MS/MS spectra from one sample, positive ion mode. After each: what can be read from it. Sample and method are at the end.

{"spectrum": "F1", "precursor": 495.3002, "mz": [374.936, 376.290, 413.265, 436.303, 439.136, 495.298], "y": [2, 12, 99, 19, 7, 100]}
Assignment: Best ion formula, uncertain: C29H45NaO3P+. This ion alone may not settle the call. Elutes at 4.7 min.

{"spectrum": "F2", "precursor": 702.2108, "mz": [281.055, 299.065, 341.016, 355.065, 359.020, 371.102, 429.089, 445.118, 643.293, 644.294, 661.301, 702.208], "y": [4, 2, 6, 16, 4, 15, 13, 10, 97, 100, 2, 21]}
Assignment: Reads as siloxane background ion. A better scan would help confirm this. Elutes at 4.7 min.

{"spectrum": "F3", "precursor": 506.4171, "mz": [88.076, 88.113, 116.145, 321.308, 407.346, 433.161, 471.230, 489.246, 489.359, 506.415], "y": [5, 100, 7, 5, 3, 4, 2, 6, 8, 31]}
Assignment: By mass alone: 88.113 C5H14N+, 88.076 C4H10NO+. Elutes at 5.0 min.

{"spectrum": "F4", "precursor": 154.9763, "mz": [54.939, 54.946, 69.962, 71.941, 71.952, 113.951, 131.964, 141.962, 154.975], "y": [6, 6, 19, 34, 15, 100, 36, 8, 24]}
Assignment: Reads as inorganic or metal-containing ion. Elutes at 5.1 min.

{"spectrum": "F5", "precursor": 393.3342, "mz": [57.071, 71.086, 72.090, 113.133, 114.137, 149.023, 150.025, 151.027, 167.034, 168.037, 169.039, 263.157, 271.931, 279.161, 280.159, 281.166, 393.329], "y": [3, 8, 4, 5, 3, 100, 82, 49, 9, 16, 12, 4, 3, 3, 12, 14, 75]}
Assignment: By mass alone: 113.133 C8H17+, 71.086 C5H11+. Elutes at 5.2 min.

{"spectrum": "F6", "precursor": 458.4190, "mz": [88.112, 98.097, 116.106, 156.137, 174.148, 325.309, 398.311, 440.408, 458.419], "y": [1, 1, 1, 3, 12, 14, 1, 2, 100], "label": ["C5H14N+", "C6H12N+", "C6H14NO+", "C9H18NO+", "C9H20NO2+", "C21H41O2+", "", "C27H54NO3+ (H2O lost)", "C27H56NO4+ (precursor)"]}
Assignment: Ion C27H56NO4+, likely [M+H]+ of C27H55NO4; structure open. A better scan would help confirm this. Elutes at 5.3 min.

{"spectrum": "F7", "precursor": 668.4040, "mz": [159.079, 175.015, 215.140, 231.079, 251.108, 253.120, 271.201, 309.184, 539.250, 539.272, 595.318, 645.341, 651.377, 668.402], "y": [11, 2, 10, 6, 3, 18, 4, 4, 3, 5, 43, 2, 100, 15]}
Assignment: Losses from the precursor: NH3 to 651.377. Candidate ion formulas, none certain: C41H54N3O5+ (score 0.24, explains 91%). Elutes at 5.4 min.

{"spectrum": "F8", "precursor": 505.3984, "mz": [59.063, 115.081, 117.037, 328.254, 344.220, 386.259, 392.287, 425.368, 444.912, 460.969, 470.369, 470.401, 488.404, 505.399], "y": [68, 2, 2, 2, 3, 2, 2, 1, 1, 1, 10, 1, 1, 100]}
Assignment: Ion formula C30H53N2O4+; adduct and structure open. This ion alone may not settle the call. Elutes at 5.5 min.

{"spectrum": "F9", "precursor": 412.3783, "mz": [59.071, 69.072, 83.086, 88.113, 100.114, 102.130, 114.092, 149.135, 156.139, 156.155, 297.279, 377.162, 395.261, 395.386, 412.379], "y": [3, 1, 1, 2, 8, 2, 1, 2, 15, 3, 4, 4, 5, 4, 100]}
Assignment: Best ion formula, uncertain: C25H50NO3+. Elutes at 5.6 min.

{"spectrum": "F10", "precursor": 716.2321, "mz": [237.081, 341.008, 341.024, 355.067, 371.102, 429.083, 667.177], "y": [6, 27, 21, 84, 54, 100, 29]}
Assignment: Candidate ion formulas, none certain: C38H38NO13+ (score 0.29, explains 95%). Elutes at 6.1 min.

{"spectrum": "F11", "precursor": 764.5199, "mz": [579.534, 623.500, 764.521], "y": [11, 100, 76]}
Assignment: Ion formula C43H75NO8P+; adduct and structure open. Elutes at 6.3 min.

{"spectrum": "F12", "precursor": 790.5372, "mz": [184.073, 649.519, 788.025], "y": [49, 100, 3], "label": ["C5H15NO4P+", "C43H69O4+", ""]}
Assignment: Best ion formula, uncertain: C45H77NO8P+. Likely class: Glycerophospholipids. Elutes at 6.4 min.

{"spectrum": "F13", "precursor": 856.5818, "mz": [651.533, 673.515, 797.506, 853.842, 856.580], "y": [1, 13, 15, 1, 100], "label": ["", "", "C45H75NaO8P+ (C3H9N lost)", "", "C48H84NNaO8P+ (precursor)"]}
Assignment: Ion C48H84NNaO8P+, likely [M+Na]+ of C48H84NO8P; structure open. Elutes at 6.7 min.

{"spectrum": "F14", "precursor": 726.5376, "mz": [119.086, 337.274, 390.271, 390.291, 441.355, 460.277, 575.419, 585.522, 585.563, 589.401, 685.242, 708.518, 709.506, 726.538], "y": [12, 14, 4, 2, 4, 3, 2, 39, 2, 1, 2, 2, 63, 100], "label": ["C9H11+", "C21H37O3+", "", "", "", "", "", "C39H69O3+", "", "", "", "", "", "C41H77NO7P+ (precursor)"]}
Assignment: Best ion formula, uncertain: C41H77NO7P+. Elutes at 6.8 min.

{"spectrum": "F15", "precursor": 547.3931, "mz": [113.133, 193.012, 305.137, 305.159, 323.151, 413.292, 435.262, 442.974, 547.396], "y": [3, 22, 100, 8, 12, 4, 4, 3, 27], "label": ["", "C9H5O5+", "C17H21O5+", "", "C17H23O6+", "C23H41O6+", "", "", "C33H55O6+ (precursor)"]}
Assignment: Ion C33H55O6+, likely [M+H]+ of C33H54O6; structure open. Elutes at 6.8 min.
Chance of each structure for C33H54O6 [M+H]+: Tris(2-ethylhexyl)trimellitate, CCCCC(CC)COC(=O)c1ccc(C(=O)OCC(CC)CCCC)c(C(=O)OCC(CC)CCCC)c1 0.30; trioctyl benzene-1,2,4-tricarboxylate, CCCCCCCCOC(=O)c1ccc(C(=O)OCCCCCCCC)c(C(=O)OCCCCCCCC)c1 0.15; tris(6-methylheptyl) benzene-1,2,4-tricarboxylate, CC(C)CCCCCOC(=O)c1ccc(C(=O)OCCCCCC(C)C)c(C(=O)OCCCCCC(C)C)c1 0.14; other 0.41

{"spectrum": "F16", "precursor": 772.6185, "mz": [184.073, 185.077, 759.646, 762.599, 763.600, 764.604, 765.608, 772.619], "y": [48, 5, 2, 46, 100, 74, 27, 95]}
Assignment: Best ion formula, uncertain: C44H87NO7P+. The call may need more than this one scan. Some main peaks are unassigned, so the spectrum may be mixed. Elutes at 7.1 min.

{"spectrum": "F17", "precursor": 512.5012, "mz": [57.075, 59.065, 89.059, 133.087, 177.113, 238.950, 256.262, 274.270, 283.260, 327.196, 495.385, 495.487, 512.502], "y": [1, 1, 1, 4, 1, 1, 11, 2, 18, 6, 9, 1, 100], "label": ["", "", "", "", "", "", "C16H34NO+", "", "C18H35O2+", "", "", "", "C32H66NO3+ (precursor)"]}
Assignment: Ion formula C32H66NO3+; adduct and structure open. A better scan would help confirm this. Elutes at 7.6 min.

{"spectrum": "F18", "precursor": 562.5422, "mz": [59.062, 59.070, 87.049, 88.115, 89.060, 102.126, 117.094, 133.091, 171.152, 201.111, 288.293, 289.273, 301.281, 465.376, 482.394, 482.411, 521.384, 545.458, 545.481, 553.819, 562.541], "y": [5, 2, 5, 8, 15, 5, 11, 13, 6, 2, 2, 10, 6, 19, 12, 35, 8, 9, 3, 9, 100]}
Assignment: By mass alone: 102.126 C6H16N+, 89.060 C4H9O2+, 59.062 C2H7N2+. Possible markers: 89.060 (polyethylene glycol unit). Elutes at 7.6 min.

{"spectrum": "F19", "precursor": 848.6122, "mz": [184.071, 578.323, 651.529, 707.611, 723.394, 790.615, 790.652, 792.545, 792.571, 831.588], "y": [16, 2, 100, 4, 4, 6, 17, 37, 18, 5], "label": ["", "", "", "", "", "", "", "", "", "C49H84O8P+ (NH3 lost)"]}
Assignment: Best ion formula, uncertain: C49H87NO8P+. Elutes at 7.7 min.

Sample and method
Organism: Homo sapiens
Study design: Human vitreous was collected during surgery from patients with different eye diseases and profiled for amino acids and lipids. The design compares diagnosis groups: epiretinal membrane, proliferative diabetic retinopathy and retinal detachment. No treatments were applied.
Material: vitreous body
Method: positive mode
Clinical group: retinal detachment
Study: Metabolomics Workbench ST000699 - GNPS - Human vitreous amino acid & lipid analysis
Tags: Metabolomics Workbench, ST000699, MS analysis
Repository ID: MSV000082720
